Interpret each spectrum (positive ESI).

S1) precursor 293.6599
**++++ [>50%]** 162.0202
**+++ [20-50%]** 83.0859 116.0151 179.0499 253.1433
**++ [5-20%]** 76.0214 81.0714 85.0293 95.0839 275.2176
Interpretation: By mass alone: 85.0293 C4H5O2+, 83.0859 C6H11+, 81.0714 C6H9+. Retention time: 206 s.

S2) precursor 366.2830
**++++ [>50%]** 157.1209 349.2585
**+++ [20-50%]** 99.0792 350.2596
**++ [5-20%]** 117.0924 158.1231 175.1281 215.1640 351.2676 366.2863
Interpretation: Neutral losses: NH3 to 349.2585. Ranked ion formulas (unconfirmed): C18H40NO6+ (45% of fragment height). The first would be C18H36O6 as [M+NH4]+. Assuming C18H40NO6+: peaks explained: 349.2585 C18H37O6+, 157.1209 C9H17O2+, 117.0924 C6H13O2+, 99.0792 C6H11O+. Retention time: 276 s.

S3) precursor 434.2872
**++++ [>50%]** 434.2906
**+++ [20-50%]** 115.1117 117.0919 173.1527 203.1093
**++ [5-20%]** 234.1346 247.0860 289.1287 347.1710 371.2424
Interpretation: No annotation. Retention time: 452 s.

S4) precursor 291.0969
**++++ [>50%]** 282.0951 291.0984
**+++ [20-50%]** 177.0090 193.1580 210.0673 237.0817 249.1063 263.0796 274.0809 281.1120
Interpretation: Unknown. Retention time: 179 s.

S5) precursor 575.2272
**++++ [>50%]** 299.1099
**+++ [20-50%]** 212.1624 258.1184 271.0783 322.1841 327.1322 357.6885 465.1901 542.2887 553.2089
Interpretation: Best ion formula, uncertain: C24H40NaO14+. This ion alone may not settle the call. Retention time: 228 s.

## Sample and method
Species: Homo sapiens
Instrument: maXis
Preparation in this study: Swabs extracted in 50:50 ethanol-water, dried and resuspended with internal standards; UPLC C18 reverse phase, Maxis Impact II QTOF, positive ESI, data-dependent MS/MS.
Material: skin swab, armpit
Clinical group: healthy
Time: Week 4
Method: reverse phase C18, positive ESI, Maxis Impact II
Data set: Lululemon clothes study
